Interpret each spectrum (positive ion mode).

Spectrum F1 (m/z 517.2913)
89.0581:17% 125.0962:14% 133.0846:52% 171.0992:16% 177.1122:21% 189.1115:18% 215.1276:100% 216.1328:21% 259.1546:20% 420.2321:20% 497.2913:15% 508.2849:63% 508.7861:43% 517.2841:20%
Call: Fragments with one fitting formula: 125.0962 C8H13O+. Retention 233 s.

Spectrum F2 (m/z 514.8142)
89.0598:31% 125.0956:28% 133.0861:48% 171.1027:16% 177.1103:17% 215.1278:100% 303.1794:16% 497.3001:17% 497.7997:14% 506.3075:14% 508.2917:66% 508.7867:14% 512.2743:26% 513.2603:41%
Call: Fragments with one fitting formula: 133.0861 C6H13O3+, 89.0598 C4H9O2+. Retention 234 s.

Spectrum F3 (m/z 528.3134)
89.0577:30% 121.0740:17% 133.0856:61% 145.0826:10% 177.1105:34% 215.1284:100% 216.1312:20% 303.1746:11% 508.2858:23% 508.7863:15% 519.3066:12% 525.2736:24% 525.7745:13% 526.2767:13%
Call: Fragments with one fitting formula: 133.0856 C6H13O3+. Retention 234 s.

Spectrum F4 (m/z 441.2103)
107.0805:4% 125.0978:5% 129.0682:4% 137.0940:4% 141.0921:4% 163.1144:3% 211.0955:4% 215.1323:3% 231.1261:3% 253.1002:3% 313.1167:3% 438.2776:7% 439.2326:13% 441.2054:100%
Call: No annotation. Retention 234 s.

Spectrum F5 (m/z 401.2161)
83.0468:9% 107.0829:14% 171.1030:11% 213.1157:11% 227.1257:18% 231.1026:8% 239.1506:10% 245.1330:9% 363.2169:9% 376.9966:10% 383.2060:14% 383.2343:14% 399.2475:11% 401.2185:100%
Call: Neutral losses: H2O to 383.2060. Tentative composition C20H33O8+. This scan alone may not settle the call. Retention 235 s.

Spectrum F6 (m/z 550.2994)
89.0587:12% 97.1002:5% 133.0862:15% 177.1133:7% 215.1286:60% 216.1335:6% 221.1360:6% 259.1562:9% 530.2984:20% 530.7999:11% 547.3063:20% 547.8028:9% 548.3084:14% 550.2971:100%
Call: Tentative composition C29H44NO9+. The call may need more than this one scan. Retention 235 s.

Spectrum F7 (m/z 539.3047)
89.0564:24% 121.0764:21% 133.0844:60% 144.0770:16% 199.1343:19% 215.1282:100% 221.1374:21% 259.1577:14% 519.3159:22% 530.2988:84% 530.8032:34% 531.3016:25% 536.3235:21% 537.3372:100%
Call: Fragments with one fitting formula: 121.0764 C7H9N2+. Retention 235 s.

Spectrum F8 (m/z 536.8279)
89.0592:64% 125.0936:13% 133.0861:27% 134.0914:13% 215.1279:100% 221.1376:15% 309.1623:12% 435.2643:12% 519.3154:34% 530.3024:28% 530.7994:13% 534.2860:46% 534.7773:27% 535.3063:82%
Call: Fragments with one fitting formula: 133.0861 C6H13O3+, 89.0592 C4H9O2+. Retention 235 s.
